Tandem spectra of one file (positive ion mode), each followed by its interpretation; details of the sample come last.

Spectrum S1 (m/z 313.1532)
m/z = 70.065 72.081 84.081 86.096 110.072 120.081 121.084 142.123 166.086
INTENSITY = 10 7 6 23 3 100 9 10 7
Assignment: [M+H]+ of C18H20N2O3; a weak lead is Phe-Phe, NC(Cc1ccccc1)C(=O)NC(Cc1ccccc1)C(=O)O or something close to it. This scan alone may not settle the call. (p = 0.60). Elutes at 2.5 min.
Peaks: 70.065 = C4H8N+ | 72.081 = C4H10N+ | 84.081 = C5H10N+ | 86.096 = C5H12N+ | 120.081 = C8H10N+ | 142.123 = C8H16NO+ | 166.086 = C9H12NO2+
Structure candidates for C18H20N2O3 [M+H]+, most likely first: Phe-Phe, NC(Cc1ccccc1)C(=O)NC(Cc1ccccc1)C(=O)O, p=0.60 | other, p=0.40

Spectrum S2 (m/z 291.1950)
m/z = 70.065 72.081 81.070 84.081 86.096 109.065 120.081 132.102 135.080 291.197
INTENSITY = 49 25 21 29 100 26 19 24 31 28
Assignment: Low-mass fragments fit 86.096 C5H12N+, 84.081 C5H10N+, 81.070 C6H9+, 72.081 C4H10N+, 70.065 C4H8N+. Elutes at 2.7 min.

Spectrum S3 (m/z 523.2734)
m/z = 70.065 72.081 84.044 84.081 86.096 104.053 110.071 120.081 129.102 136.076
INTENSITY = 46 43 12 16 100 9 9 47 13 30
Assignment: Best ion formula, uncertain: C25H39N4O8+. Another ion of the same compound would help confirm this. (p = 0.86). Elutes at 2.7 min.
Peaks: 70.065 = C4H8N+ | 72.081 = C4H10N+ | 84.044 = C4H6NO+ | 84.081 = C5H10N+ | 86.096 = C5H12N+ | 110.071 = C5H8N3+ | 120.081 = C8H10N+ | 129.102 = C6H13N2O+ | 136.076 = C8H10NO+

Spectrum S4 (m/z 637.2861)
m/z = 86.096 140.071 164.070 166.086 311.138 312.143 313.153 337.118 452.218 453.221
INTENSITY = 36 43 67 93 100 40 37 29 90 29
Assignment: Best ion formula, uncertain: C33H41N4O9+. (p = 0.74). Elutes at 2.7 min.
Peaks: 86.096 = C5H12N+ | 140.071 = C7H10NO2+ | 164.070 = C9H10NO2+ | 166.086 = C9H12NO2+ | 337.118 = C19H17N2O4+

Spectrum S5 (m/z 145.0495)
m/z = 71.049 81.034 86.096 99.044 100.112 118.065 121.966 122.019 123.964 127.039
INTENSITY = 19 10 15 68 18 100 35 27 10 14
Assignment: Losses from the precursor: H2O to 127.039, CH2O2 to 99.044, CH2O2 + H2O to 81.034, C2H2O3 to 71.049. Elutes at 2.6 min.

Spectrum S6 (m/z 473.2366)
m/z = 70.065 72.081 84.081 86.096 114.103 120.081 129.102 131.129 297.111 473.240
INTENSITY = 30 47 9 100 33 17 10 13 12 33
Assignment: C24H33N4O6+; most likely C24H32N4O6 as [M+H]+. No structure assigned. This scan alone may not settle the call. (p = 0.72). Elutes at 2.7 min.
Peaks: 70.065 = C4H8N+ | 72.081 = C4H10N+ | 84.081 = C5H10N+ | 86.096 = C5H12N+ | 114.103 = C5H12N3+ | 120.081 = C8H10N+ | 129.102 = C6H13N2O+ | 131.129 = C5H15N4+ | 297.111 = C18H17O4+ | 473.240 = C24H33N4O6+ (precursor)

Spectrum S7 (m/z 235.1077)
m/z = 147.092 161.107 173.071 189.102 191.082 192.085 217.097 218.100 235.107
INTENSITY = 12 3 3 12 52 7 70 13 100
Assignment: [M+H]+ of C12H14N2O3; best candidate, uncertain: 4-(2-hydroxyethyl)-6,7-dimethyl-1H-quinoxaline-2,3-dione, Cc1cc2[nH]c(=O)c(=O)n(CCO)c2cc1C. (p = 0.56). Elutes at 2.5 min.
Peaks: 147.092 = C9H11N2+ | 161.107 = C10H13N2+ | 189.102 = C11H13N2O+ | 191.082 = C10H11N2O2+ | 217.097 = C12H13N2O2+ | 235.107 = C12H15N2O3+ (precursor)
Structure candidates for C12H14N2O3 [M+H]+, most likely first: 4-(2-hydroxyethyl)-6,7-dimethyl-1H-quinoxaline-2,3-dione, Cc1cc2[nH]c(=O)c(=O)n(CCO)c2cc1C, p=0.56 | other, p=0.44

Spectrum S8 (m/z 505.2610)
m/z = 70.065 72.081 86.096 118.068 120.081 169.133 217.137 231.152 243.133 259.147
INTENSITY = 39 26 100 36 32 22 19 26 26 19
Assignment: C25H37N4O7+; most likely C25H36N4O7 as [M+H]+. No structure assigned. This scan alone may not settle the call. (p = 0.84). Elutes at 2.6 min.
Peaks: 70.065 = C4H8N+ | 72.081 = C4H10N+ | 86.096 = C5H12N+ | 120.081 = C8H10N+ | 169.133 = C9H17N2O+ | 243.133 = C11H19N2O4+ | 259.147 = C20H19+

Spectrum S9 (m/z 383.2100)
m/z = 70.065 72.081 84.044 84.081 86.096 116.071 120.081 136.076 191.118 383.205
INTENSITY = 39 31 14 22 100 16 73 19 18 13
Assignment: Low-mass fragments fit 120.081 C8H10N+, 116.071 C5H10NO2+, 86.096 C5H12N+, 84.081 C5H10N+, 84.044 C4H6NO+, 72.081 C4H10N+, 70.065 C4H8N+. Elutes at 2.7 min.

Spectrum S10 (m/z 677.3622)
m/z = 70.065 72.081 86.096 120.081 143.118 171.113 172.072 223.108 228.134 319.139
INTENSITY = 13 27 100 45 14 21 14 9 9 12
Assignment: Best ion formula, uncertain: C36H49N6O7+. This spectrum alone may not be enough to confirm it. (p = 0.78). Elutes at 2.5 min.
Peaks: 70.065 = C4H8N+ | 72.081 = C4H10N+ | 86.096 = C5H12N+ | 120.081 = C8H10N+ | 143.118 = C7H15N2O+ | 171.113 = C8H15N2O2+ | 172.072 = C6H10N3O3+ | 223.108 = C11H15N2O3+ | 228.134 = C10H18N3O3+ | 319.139 = C15H19N4O4+

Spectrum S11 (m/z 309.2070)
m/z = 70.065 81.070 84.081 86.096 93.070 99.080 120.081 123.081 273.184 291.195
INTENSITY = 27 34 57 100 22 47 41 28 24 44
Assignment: Low-mass fragments fit 120.081 C8H10N+, 93.070 C7H9+, 86.096 C5H12N+, 84.081 C5H10N+, 81.070 C6H9+, 70.065 C4H8N+. Elutes at 2.6 min.

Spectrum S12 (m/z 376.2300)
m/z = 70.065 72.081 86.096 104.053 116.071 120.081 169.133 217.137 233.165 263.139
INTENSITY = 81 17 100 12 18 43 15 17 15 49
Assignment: Best ion formula, uncertain: C18H34NO7+. This spectrum alone may not be enough to confirm it. (p = 0.59). Elutes at 2.5 min.

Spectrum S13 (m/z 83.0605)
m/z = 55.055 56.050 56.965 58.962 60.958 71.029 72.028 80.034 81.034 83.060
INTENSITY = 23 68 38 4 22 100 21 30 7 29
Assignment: The ion is C4H7N2+. This scan alone may not settle the call. Much of the strong signal is not assigned to this ion. Elutes at 2.7 min.

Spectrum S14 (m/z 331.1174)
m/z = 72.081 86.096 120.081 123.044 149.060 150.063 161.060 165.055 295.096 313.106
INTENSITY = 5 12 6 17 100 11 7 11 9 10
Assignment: Losses from the precursor: H2O to 313.106. Low-mass fragments fit 120.081 C8H10N+, 86.096 C5H12N+, 72.081 C4H10N+. Candidate ion formulas, none certain: C10H25N2O6P2+, score 0.16. Elutes at 2.6 min.

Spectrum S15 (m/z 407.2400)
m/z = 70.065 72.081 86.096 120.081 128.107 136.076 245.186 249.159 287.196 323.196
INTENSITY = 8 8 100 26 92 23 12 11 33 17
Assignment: Losses from the precursor: C6H10O5 to 245.186. Low-mass fragments fit 120.081 C8H10N+, 86.096 C5H12N+, 72.081 C4H10N+, 70.065 C4H8N+. Elutes at 2.6 min.

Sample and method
Organism: Mus musculus
Instrument: Q Exactive
Treatment: air (control)
Medium: high-fat diet
Material: feces
Genotype: Ldlr knockout
Health: healthy
Method: RPLC positive mode Q Exactive
Time: age 10 weeks
Study: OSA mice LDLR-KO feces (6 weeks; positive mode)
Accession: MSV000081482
